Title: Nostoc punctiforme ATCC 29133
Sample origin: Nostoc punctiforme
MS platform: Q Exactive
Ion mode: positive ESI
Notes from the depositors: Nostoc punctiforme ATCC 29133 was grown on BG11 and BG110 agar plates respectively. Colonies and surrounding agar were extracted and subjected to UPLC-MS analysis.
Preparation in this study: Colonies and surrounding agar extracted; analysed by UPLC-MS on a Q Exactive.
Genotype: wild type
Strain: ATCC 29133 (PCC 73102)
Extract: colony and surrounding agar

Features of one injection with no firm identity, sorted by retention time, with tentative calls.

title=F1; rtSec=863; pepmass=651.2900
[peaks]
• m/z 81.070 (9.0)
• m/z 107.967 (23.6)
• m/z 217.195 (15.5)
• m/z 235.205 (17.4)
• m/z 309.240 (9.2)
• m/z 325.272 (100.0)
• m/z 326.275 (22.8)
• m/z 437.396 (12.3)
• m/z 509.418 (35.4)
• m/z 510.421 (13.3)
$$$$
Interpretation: Fragments with one fitting formula: 81.070 C6H9+.

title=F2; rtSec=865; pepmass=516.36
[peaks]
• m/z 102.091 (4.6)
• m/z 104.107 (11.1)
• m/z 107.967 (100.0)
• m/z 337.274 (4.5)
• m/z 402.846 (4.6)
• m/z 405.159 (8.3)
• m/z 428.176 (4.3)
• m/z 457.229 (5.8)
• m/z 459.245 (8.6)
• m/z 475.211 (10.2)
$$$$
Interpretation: Fragments with one fitting formula: 104.107 C5H14NO+.

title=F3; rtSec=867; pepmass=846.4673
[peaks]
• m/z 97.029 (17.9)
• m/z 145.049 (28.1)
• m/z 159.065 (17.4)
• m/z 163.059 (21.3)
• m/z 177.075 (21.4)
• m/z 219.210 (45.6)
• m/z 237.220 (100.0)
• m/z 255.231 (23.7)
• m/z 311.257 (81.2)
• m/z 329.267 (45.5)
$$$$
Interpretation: Fragments with one fitting formula: 97.029 C5H5O2+.

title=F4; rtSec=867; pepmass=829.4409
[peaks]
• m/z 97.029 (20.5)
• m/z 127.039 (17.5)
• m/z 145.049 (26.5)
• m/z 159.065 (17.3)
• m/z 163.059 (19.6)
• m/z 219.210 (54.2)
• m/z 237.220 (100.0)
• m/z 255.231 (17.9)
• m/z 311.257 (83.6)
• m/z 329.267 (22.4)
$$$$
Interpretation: Fragments with one fitting formula: 97.029 C5H5O2+.

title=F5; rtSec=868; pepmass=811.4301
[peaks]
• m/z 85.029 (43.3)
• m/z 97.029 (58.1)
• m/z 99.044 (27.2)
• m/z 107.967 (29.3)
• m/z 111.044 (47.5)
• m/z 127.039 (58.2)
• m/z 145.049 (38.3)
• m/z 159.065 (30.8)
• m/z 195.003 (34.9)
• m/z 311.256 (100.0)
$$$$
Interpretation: Fragments with one fitting formula: 99.044 C5H7O2+, 97.029 C5H5O2+, 85.029 C4H5O2+.

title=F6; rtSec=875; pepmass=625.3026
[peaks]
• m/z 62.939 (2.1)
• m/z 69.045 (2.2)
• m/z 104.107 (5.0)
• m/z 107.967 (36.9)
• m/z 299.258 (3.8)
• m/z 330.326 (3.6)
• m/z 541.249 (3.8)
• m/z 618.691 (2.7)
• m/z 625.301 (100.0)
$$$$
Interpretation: Fragments with one fitting formula: 104.107 C5H14NO+, 69.045 C3H5N2+.

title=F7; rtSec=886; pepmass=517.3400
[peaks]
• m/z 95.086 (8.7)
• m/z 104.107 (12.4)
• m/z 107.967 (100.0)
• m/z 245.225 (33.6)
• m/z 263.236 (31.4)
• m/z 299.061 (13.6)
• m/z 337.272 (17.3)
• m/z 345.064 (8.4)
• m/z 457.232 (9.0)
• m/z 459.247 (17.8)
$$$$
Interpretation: Fragments with one fitting formula: 104.107 C5H14NO+, 95.086 C7H11+.

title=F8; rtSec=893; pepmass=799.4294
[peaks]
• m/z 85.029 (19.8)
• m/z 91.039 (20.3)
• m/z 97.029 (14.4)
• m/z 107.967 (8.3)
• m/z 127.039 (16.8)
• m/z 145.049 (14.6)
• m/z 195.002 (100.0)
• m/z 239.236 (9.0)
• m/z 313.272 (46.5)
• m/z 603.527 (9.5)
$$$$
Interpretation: Fragments with one fitting formula: 97.029 C5H5O2+, 91.039 C3H7O3+, 85.029 C4H5O2+.

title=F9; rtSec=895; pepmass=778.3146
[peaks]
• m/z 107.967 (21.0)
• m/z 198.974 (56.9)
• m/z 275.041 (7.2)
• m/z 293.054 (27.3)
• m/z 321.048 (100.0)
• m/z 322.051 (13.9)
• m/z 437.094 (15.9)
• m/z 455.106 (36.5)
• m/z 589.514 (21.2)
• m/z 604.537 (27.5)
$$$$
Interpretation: Unassigned.

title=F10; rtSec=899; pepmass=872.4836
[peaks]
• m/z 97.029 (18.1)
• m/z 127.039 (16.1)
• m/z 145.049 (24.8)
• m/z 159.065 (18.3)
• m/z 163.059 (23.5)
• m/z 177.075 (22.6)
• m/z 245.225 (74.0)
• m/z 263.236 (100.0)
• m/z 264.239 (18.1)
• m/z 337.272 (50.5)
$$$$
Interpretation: Fragments with one fitting formula: 97.029 C5H5O2+.

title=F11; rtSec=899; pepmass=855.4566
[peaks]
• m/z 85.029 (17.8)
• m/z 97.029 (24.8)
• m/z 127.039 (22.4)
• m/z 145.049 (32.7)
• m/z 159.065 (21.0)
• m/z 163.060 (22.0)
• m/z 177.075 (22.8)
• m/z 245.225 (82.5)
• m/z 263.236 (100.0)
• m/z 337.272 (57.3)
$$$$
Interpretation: Fragments with one fitting formula: 97.029 C5H5O2+, 85.029 C4H5O2+.

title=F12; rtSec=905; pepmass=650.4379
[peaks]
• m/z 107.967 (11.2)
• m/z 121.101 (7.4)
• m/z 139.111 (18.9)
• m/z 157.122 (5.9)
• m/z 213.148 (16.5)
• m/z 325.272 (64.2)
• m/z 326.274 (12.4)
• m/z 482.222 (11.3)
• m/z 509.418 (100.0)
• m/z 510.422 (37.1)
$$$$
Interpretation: Fragments with one fitting formula: 121.101 C9H13+.

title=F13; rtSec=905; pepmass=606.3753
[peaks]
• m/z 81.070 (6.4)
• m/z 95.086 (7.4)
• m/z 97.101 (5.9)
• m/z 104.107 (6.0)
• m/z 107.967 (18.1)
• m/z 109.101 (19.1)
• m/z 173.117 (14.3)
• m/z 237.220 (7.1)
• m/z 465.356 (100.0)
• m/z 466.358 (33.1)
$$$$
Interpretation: Fragments with one fitting formula: 109.101 C8H13+, 104.107 C5H14NO+, 97.101 C7H13+, 95.086 C7H11+, 81.070 C6H9+.

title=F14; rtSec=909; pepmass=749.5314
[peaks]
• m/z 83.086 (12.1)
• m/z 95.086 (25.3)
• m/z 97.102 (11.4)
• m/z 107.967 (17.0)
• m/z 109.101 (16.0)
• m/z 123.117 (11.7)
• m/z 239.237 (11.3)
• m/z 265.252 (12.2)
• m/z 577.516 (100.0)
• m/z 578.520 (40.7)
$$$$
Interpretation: Fragments with one fitting formula: 123.117 C9H15+, 109.101 C8H13+, 97.102 C7H13+, 95.086 C7H11+, 83.086 C6H11+.

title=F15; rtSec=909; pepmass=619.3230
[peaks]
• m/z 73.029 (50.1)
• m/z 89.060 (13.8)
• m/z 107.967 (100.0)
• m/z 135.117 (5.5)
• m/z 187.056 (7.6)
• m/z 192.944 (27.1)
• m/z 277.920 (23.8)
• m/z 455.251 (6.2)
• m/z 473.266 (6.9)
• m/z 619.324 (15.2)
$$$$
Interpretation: Fragments with one fitting formula: 135.117 C10H15+, 89.060 C4H9O2+, 73.029 C3H5O2+.

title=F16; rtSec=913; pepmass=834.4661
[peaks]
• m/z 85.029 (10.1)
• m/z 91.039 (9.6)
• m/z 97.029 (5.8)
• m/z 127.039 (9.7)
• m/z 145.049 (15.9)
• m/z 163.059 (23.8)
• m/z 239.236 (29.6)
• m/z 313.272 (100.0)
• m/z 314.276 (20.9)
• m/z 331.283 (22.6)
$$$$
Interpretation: Fragments with one fitting formula: 97.029 C5H5O2+, 91.039 C3H7O3+, 85.029 C4H5O2+.

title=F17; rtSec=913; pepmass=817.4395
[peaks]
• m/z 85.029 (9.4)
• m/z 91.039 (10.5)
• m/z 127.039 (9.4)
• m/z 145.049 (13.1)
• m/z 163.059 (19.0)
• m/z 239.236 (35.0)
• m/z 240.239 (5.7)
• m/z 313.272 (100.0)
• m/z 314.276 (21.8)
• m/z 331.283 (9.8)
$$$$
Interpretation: Fragments with one fitting formula: 91.039 C3H7O3+, 85.029 C4H5O2+.

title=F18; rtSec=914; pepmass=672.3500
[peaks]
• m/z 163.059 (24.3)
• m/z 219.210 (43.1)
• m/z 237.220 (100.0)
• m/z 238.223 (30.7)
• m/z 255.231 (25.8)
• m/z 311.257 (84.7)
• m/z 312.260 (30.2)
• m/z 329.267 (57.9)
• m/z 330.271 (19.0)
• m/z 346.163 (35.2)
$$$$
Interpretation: Not annotated.

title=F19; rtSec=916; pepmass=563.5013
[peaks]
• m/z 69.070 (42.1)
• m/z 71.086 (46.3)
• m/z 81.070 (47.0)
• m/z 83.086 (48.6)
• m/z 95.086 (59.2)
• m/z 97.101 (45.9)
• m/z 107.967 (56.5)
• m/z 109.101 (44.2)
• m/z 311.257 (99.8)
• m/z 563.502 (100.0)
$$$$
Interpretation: Fragments with one fitting formula: 109.101 C8H13+, 97.101 C7H13+, 95.086 C7H11+, 83.086 C6H11+, 81.070 C6H9+, 71.086 C5H11+, 69.070 C5H9+.

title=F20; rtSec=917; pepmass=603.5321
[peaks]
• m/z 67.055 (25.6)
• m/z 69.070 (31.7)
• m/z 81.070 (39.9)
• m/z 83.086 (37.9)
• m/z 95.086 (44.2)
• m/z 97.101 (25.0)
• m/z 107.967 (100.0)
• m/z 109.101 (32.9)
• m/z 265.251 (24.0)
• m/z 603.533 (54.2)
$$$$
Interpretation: Fragments with one fitting formula: 109.101 C8H13+, 97.101 C7H13+, 95.086 C7H11+, 83.086 C6H11+, 81.070 C6H9+, 69.070 C5H9+, 67.055 C5H7+.

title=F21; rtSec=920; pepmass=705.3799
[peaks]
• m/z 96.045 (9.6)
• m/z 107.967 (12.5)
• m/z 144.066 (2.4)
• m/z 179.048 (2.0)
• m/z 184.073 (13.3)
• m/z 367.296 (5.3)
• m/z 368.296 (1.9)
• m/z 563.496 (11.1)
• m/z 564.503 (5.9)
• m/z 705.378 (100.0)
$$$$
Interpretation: Fragments with one fitting formula: 144.066 C6H10NO3+, 96.045 C5H6NO+.

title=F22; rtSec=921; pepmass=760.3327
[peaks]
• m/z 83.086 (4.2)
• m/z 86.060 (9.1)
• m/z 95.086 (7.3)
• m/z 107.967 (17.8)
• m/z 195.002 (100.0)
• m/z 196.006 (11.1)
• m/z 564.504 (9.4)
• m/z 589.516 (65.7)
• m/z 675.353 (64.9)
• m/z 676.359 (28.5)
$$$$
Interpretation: Fragments with one fitting formula: 95.086 C7H11+, 86.060 C4H8NO+.

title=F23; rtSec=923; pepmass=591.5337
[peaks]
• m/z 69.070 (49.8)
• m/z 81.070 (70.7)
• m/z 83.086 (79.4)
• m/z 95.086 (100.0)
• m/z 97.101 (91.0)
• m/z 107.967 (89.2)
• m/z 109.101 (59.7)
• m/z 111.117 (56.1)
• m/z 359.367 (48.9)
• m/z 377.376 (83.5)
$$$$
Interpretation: Fragments with one fitting formula: 111.117 C8H15+, 109.101 C8H13+, 97.101 C7H13+, 95.086 C7H11+, 83.086 C6H11+, 81.070 C6H9+, 69.070 C5H9+.

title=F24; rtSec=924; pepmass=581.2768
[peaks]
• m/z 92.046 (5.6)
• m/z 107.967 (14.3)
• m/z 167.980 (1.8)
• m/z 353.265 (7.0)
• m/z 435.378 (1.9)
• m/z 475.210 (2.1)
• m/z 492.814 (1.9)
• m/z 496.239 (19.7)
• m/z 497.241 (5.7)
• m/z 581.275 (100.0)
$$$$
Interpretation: Not annotated.

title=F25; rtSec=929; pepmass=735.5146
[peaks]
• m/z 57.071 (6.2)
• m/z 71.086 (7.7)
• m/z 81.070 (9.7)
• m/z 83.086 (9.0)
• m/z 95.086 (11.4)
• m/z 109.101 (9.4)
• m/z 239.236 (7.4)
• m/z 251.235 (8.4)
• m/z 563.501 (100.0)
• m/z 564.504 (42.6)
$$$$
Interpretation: Fragments with one fitting formula: 109.101 C8H13+, 95.086 C7H11+, 83.086 C6H11+, 81.070 C6H9+, 71.086 C5H11+, 57.071 C4H9+.

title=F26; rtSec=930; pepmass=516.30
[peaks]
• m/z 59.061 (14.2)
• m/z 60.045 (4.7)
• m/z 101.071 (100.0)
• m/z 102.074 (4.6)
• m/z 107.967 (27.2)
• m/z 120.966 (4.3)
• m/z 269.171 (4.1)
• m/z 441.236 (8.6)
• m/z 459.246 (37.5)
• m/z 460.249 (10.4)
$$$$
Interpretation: Fragments with one fitting formula: 101.071 C4H9N2O+, 59.061 C2H7N2+.

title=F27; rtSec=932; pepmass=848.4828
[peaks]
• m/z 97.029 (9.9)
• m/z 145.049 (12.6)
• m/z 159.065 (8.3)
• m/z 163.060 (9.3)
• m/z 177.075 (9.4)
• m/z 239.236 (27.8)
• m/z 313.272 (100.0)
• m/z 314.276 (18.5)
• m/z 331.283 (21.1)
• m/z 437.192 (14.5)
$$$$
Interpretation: Fragments with one fitting formula: 97.029 C5H5O2+.

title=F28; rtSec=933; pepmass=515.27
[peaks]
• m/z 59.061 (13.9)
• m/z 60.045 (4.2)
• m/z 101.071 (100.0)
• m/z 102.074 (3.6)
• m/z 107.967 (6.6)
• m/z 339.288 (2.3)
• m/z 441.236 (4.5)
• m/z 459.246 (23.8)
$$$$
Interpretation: Fragments with one fitting formula: 101.071 C4H9N2O+, 59.061 C2H7N2+.

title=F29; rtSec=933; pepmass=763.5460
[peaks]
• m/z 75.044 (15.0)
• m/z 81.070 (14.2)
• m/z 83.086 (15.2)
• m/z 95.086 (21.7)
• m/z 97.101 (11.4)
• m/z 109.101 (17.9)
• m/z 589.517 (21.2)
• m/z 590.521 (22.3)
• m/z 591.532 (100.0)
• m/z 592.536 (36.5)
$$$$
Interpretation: Fragments with one fitting formula: 109.101 C8H13+, 97.101 C7H13+, 95.086 C7H11+, 83.086 C6H11+, 81.070 C6H9+, 75.044 C3H7O2+.

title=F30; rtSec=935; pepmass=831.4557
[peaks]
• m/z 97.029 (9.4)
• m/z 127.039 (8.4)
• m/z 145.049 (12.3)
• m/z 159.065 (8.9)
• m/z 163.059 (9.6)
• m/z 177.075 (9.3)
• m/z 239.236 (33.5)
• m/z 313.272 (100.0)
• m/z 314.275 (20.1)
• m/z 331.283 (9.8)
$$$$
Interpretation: Fragments with one fitting formula: 97.029 C5H5O2+.

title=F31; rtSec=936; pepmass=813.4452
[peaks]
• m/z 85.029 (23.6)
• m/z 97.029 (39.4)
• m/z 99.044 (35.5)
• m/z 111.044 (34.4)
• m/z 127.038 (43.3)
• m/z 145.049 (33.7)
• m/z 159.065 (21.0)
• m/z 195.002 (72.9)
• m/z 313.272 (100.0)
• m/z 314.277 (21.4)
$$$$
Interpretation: Fragments with one fitting formula: 97.029 C5H5O2+, 85.029 C4H5O2+.

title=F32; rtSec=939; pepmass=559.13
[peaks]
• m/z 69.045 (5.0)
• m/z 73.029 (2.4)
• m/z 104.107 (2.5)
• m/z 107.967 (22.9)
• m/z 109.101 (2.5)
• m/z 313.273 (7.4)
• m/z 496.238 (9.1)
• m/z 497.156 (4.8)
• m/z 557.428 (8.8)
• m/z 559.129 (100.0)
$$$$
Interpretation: Fragments with one fitting formula: 109.101 C8H13+, 104.107 C5H14NO+, 73.029 C3H5O2+, 69.045 C3H5N2+.

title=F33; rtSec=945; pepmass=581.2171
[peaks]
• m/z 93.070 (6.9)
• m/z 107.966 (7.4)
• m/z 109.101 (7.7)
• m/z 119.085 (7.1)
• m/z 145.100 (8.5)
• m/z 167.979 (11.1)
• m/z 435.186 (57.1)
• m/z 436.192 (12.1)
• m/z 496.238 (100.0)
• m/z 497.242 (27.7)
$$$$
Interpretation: Fragments with one fitting formula: 119.085 C9H11+, 109.101 C8H13+, 93.070 C7H9+.

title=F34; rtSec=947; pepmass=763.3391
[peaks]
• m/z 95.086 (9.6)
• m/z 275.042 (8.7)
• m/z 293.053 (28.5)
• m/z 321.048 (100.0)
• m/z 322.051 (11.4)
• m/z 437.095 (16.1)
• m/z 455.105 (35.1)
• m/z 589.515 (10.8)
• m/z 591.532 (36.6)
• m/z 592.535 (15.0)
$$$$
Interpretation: Fragments with one fitting formula: 95.086 C7H11+.
